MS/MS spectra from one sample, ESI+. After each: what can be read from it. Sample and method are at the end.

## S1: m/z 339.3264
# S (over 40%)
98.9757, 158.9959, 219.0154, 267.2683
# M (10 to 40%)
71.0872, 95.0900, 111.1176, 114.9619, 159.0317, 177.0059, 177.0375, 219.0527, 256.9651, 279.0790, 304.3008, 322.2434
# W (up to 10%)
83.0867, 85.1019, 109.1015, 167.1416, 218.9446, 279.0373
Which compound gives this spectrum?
Fragments with one fitting formula: 111.1176 C8H15+, 109.1015 C8H13+, 85.1019 C6H13+, 83.0867 C6H11+. Observed at 5.0 min.

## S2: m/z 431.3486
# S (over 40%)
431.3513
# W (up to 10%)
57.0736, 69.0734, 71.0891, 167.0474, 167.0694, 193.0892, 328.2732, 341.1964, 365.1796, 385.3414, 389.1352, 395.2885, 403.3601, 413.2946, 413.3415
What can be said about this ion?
Formula candidates: C28H47O3+ 0.62. If C28H47O3+: fragments: 413.3415 C28H45O2+, 403.3601 C27H47O2+, 167.0694 C9H11O3+. Observed at 5.1 min.

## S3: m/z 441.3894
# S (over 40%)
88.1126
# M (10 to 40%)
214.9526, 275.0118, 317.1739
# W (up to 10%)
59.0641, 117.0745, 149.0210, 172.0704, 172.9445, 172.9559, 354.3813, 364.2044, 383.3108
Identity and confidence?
Best ion formula, uncertain: C22H53N2O6+. Another ion of the same compound would help confirm this. Confidence 0.65. Observed at 5.1 min.
Peak formulas, by exact mass: 88.1126 C5H14N+

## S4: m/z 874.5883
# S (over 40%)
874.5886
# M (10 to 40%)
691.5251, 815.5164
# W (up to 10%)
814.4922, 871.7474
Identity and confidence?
Probably PC 40:5;O, C48H86NO9P, as [M+Na]+. Confidence 0.81. Observed at 5.4 min.
Peak formulas, by exact mass: 874.5886 C48H86NNaO9P+ precursor | 815.5164 C45H77NaO9P+ (loss of C3H9N)

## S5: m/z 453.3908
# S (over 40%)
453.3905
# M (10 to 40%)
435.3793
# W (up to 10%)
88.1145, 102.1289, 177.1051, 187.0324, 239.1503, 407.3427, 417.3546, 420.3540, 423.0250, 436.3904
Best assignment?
Losses from the precursor: H2O to 435.3793. Fragments with one fitting formula: 102.1289 C6H16N+. Observed at 5.5 min.

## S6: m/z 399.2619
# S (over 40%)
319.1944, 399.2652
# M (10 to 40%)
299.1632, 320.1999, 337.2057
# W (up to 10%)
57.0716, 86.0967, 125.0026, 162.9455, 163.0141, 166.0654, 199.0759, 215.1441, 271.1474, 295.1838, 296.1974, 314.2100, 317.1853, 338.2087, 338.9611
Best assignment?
Formula candidates: C24H35N2O3+ 0.22. Observed at 6.4 min.

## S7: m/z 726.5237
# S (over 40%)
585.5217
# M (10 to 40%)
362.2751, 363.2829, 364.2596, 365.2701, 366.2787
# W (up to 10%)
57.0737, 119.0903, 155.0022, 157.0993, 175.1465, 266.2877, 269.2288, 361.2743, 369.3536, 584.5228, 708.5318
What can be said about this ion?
Best ion formula, uncertain: C41H75NO7P+. The selected precursor is its M+2 isotope peak. Confidence 0.73. Observed at 6.7 min.

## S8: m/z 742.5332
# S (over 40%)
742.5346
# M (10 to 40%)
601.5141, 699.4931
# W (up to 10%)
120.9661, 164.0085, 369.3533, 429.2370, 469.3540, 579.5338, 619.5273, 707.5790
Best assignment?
A weak lead: PE 34:0, C39H78NO8P, [M+Na]+. Confidence 0.66. Observed at 7.3 min.
Peak formulas, by exact mass: 742.5346 C39H78NNaO8P+ precursor | 699.4931 C37H73NaO8P+ (loss of C2H5N) | 619.5273 C37H72NaO5+ | 601.5141 C37H70NaO4+ | 429.2370 C20H39NaO6P+ | 369.3533 C27H45+ | 164.0085 C2H8NNaO4P+

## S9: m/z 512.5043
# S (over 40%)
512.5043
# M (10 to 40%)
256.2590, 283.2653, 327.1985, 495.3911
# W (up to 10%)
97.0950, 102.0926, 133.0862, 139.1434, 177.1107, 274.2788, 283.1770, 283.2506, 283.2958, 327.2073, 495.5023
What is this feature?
Best ion formula, uncertain: C32H66NO3+. Observed at 7.6 min.

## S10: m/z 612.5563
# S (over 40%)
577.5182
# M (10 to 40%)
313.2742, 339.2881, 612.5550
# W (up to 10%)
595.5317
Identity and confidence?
C37H74NO5+; most likely C37H70O5 as [M+NH4]+. No structure assigned. Likely class: Glycerolipids. Confidence 0.90. Observed at 8.1 min.
Peak formulas, by exact mass: 612.5550 C37H74NO5+ precursor | 577.5182 C37H69O4+ (loss of H2O + NH3) | 339.2881 C21H39O3+ | 313.2742 C19H37O3+

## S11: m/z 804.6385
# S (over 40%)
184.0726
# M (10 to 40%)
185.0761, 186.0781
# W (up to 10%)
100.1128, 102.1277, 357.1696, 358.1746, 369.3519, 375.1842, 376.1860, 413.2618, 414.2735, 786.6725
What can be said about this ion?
Probably PC 37:0, C45H90NO8P, as [M+H]+. Confidence 0.89. Observed at 8.1 min.
Peak formulas, by exact mass: 376.1860 C17H31NO6P+ | 369.3519 C27H45+ | 184.0726 C5H15NO4P+

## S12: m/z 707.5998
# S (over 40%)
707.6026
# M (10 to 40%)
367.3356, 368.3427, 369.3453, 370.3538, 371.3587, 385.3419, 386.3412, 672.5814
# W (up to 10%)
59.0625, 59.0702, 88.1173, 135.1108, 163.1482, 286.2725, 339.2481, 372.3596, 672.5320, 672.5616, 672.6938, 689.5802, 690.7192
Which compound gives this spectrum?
Losses from the precursor: H2O + NH3 to 672.5616. Fragments with one fitting formula: 163.1482 C12H19+. Observed at 8.9 min.

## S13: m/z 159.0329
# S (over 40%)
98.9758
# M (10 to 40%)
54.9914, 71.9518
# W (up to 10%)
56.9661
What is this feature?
Reads as inorganic or metal-containing ion. Confidence 0.80. Observed at 8.9 min.

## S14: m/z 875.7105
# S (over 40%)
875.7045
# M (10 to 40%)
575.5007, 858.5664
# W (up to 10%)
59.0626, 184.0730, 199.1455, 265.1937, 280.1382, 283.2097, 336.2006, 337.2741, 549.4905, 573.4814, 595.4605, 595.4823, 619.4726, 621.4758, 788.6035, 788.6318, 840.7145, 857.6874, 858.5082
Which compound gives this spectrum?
Ion formula C55H96NaO6+; adduct and structure open. Another ion of the same compound would help confirm this. Observed at 9.0 min.

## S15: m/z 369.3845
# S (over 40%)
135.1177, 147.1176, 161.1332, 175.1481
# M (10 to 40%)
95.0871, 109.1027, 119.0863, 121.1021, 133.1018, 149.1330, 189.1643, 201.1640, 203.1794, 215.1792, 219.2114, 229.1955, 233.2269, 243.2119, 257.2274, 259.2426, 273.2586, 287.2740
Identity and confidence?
Formula candidates: C23H49N2O+ 0.28. Fragments with one fitting formula: 161.1332 C12H17+, 149.1330 C11H17+, 147.1176 C11H15+, 135.1177 C10H15+, 133.1018 C10H13+, 121.1021 C9H13+, 119.0863 C9H11+. Observed at 9.2 min.

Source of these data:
Species: Rattus norvegicus
Treatment: caloric restriction 40%
Genotype: high capacity runner
Material: plasma
Method: reversed phase LC-QTOF
Feeding state: Fast
Time: 52 weeks of diet
Study: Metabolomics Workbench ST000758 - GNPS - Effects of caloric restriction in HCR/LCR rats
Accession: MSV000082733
